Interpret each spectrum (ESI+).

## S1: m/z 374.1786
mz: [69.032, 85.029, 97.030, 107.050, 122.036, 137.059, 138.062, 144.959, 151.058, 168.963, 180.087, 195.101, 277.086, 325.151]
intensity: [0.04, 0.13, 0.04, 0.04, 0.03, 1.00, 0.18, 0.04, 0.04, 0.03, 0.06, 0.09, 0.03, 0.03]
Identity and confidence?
Best ion formula, uncertain: C17H28NO8+. A better scan would help confirm this. (p = 0.79). Elutes at 5.9 min.
Ranked candidates for C17H24O8 [M+NH4]+: Zingerone I(2)-glucopyranoside, COc1cc(CCC(C)=O)ccc1OC1OC(CO)C(O)C(O)C1O: 10%; COc1cc(CCC(=O)CC2OC(CO)C(O)C(O)C2O)ccc1O: 3%; none of these: 87%
Peak assignments: 195.101 = C11H15O3+; 180.087 = C6H14NO5+; 137.059 = C8H9O2+

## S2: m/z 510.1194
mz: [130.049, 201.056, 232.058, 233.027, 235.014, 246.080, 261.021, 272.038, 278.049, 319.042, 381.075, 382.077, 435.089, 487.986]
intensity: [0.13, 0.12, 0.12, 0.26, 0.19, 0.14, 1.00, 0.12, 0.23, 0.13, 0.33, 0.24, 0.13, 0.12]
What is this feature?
Neutral losses: C2H5NO2 to 435.089. Elutes at 5.9 min.

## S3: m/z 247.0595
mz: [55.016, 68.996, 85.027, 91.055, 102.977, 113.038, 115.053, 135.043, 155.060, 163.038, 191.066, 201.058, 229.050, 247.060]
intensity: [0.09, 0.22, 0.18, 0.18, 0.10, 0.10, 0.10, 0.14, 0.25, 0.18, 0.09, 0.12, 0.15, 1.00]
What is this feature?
Composition C13H11O5+; not identified further. Elutes at 6.1 min.

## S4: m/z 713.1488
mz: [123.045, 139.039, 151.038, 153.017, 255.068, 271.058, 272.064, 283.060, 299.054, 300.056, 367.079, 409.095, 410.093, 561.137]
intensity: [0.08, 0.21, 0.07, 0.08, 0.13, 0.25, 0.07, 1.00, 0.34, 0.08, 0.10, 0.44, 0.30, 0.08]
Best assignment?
Ion C37H29O15+, likely [M+H]+ of C37H28O15; structure open. (p = 0.87). Elutes at 6.1 min.
Peak assignments: 561.137 = C30H25O11+; 367.079 = C20H15O7+; 299.054 = C16H11O6+; 283.060 = C16H11O5+; 153.017 = C7H5O4+; 151.038 = C8H7O3+; 139.039 = C7H7O3+; 123.045 = C7H7O2+

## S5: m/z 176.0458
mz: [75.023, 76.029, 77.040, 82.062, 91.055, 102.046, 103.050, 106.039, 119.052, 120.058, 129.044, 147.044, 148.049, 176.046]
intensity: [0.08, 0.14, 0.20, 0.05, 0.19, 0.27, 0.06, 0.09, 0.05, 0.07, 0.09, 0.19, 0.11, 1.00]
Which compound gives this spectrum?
Neutral losses: C2H2O3 to 102.046. Fragments with one fitting formula: 129.044 C8H5N2+. Candidate ion formulas, none certain: C6H11NO3P+, score 0.27. Elutes at 6.3 min.

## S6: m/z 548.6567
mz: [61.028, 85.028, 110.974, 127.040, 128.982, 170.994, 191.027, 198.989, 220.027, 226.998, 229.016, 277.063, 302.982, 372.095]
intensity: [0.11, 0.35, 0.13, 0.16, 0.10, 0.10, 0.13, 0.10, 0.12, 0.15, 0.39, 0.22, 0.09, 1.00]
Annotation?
Fragments with one fitting formula: 127.040 C6H7O3+, 85.028 C4H5O2+, 61.028 C2H5O2+. Elutes at 6.4 min.

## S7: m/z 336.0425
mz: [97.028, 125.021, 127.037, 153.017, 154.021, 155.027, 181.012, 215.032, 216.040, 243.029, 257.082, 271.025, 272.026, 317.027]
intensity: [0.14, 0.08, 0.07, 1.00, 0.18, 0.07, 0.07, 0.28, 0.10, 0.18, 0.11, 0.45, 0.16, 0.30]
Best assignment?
Best ion formula, uncertain: C15H11O9+. What was isolated is the M+1 isotope of that ion. (p = 0.53). Elutes at 6.4 min.

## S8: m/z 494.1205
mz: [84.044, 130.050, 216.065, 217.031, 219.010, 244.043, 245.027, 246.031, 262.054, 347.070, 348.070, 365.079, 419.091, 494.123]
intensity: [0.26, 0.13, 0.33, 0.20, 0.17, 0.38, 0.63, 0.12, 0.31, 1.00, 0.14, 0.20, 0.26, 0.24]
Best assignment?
Ion C21H24N3O9S+, likely [M+H]+ of C21H23N3O9S; structure open. (p = 0.80). Elutes at 6.4 min.
Ranked candidates for C21H23N3O9S [M+H]+: CC1=C(SCC(NC(=O)CCC(N)C(=O)O)C(=O)NCC(=O)O)C(=O)c2c(O)cccc2C1=O: 50%; none of these: 50%
Peak assignments: 494.123 = precursor; 419.091 = C19H19N2O7S+ (loss of C2H5NO2); 365.079 = C16H17N2O6S+; 347.070 = C16H15N2O5S+; 244.043 = C13H10NO2S+; 219.010 = C11H7O3S+; 130.050 = C5H8NO3+; 84.044 = C4H6NO+

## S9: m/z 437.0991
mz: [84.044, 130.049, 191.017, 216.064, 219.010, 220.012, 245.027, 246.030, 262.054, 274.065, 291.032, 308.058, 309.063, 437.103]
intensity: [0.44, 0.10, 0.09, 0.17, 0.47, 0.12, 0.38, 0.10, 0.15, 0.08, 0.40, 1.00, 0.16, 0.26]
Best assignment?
Ion C19H21N2O8S+, likely [M+H]+ of C19H20N2O8S; structure open. Likely class: Carboxylic acids and derivatives. (p = 0.76). Elutes at 6.5 min.
Ranked candidates for C19H20N2O8S [M+H]+: CC1=C(SCC(NC(=O)CCC(N)C(=O)O)C(=O)O)C(=O)c2c(O)cccc2C1=O (in silico): 13%; none of these: 87%
Peak assignments: 437.103 = precursor; 308.058 = C14H14NO5S+; 291.032 = C14H11O5S+; 219.010 = C11H7O3S+; 216.064 = C12H10NO3+; 191.017 = C6H7O7+; 130.049 = C5H8NO3+; 84.044 = C4H6NO+

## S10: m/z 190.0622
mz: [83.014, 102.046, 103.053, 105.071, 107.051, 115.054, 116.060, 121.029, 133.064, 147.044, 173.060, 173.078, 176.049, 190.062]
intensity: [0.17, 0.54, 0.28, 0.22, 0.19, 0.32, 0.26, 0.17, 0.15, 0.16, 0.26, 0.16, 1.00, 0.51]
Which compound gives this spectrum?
Fragments with one fitting formula: 115.054 C9H7+. Elutes at 6.6 min.

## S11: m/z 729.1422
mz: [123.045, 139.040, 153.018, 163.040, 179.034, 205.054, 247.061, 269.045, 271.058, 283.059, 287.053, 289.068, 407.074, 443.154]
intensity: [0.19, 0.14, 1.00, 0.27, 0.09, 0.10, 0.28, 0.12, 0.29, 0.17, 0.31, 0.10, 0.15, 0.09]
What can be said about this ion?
Ion C37H29O16+, likely [M+H]+ of C37H28O16; structure open. (p = 0.76). Elutes at 6.6 min.
Peak assignments: 407.074 = C22H15O8+; 287.053 = C15H11O6+; 283.059 = C16H11O5+; 269.045 = C15H9O5+; 247.061 = C13H11O5+; 179.034 = C9H7O4+; 163.040 = C9H7O3+; 153.018 = C7H5O4+

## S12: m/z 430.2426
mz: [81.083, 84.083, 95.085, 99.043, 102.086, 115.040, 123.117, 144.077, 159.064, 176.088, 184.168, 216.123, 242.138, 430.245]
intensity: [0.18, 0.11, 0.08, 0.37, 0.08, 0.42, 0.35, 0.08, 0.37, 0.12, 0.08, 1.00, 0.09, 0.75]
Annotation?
[M+H]+ of C21H35NO8, probably COC(=O)CCC(=O)OCCN1C(C)(C)CC(OC(=O)CCC(=O)OC)CC1(C)C. (p = 0.74). Elutes at 6.7 min.
Ranked candidates for C21H35NO8 [M+H]+: COC(=O)CCC(=O)OCCN1C(C)(C)CC(OC(=O)CCC(=O)OC)CC1(C)C: 74%; none of these: 26%
Peak assignments: 430.245 = precursor; 242.138 = C12H20NO4+; 216.123 = C10H18NO4+; 159.064 = C7H11O4+ (*CCOC(=O)CCC(=O)OC); 123.117 = C9H15+; 115.040 = C5H7O3+ (*C(=O)CCC(=O)OC); 99.043 = C5H7O2+; 95.085 = C7H11+

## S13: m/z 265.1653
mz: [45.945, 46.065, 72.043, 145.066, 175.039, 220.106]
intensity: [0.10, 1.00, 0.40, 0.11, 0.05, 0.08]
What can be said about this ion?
Tentatively 3,3'-(4-Methylbenzene-1,3-diyl)bis(1,1-dimethylurea), Cc1ccc(NC(=O)N(C)C)cc1NC(=O)N(C)C (C13H20N4O2, [M+H]+). (p = 0.60). Elutes at 6.7 min.
Ranked candidates for C13H20N4O2 [M+H]+: 3,3'-(4-Methylbenzene-1,3-diyl)bis(1,1-dimethylurea), Cc1ccc(NC(=O)N(C)C)cc1NC(=O)N(C)C: 60%; Cc1c(NC(=O)N(C)C)cccc1NC(=O)N(C)C: 19%; none of these: 21%
Peak assignments: 220.106 = C11H14N3O2+ (loss of C2H7N); 46.065 = C2H8N+

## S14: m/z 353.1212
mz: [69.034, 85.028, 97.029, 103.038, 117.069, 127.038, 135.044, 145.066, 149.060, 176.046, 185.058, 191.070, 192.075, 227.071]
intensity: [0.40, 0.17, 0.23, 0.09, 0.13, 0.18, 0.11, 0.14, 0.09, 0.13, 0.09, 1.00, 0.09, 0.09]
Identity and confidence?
Ion C17H21O8+, likely [M+H]+ of C17H20O8; structure open. (p = 0.82). Elutes at 7.3 min.
Peak assignments: 227.071 = C14H11O3+; 191.070 = C11H11O3+; 185.058 = C12H9O2+; 176.046 = C10H8O3+•; 149.060 = C9H9O2+; 135.044 = C8H7O2+; 127.038 = C6H7O3+; 117.069 = C9H9+; 103.038 = C4H7O3+; 97.029 = C5H5O2+; 85.028 = C4H5O2+; 69.034 = C4H5O+

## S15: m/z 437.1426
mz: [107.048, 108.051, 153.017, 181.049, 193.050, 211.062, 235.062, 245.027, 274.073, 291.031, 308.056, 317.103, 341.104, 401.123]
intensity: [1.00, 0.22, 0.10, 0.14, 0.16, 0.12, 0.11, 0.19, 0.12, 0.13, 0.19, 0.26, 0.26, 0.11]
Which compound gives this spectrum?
Composition C21H25O10+; not identified further. A better scan would help confirm this. Elutes at 7.5 min.

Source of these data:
Organism or sample type: Nepenthes x ventrata
Acquired on: Bruker Daltonics maXis series
Method: concentrated injection, positive mode
Extract: polar (methanol buffer)
Material: pitcher tissue
Treatment: untreated (no prey)
Time: 72 h
Title: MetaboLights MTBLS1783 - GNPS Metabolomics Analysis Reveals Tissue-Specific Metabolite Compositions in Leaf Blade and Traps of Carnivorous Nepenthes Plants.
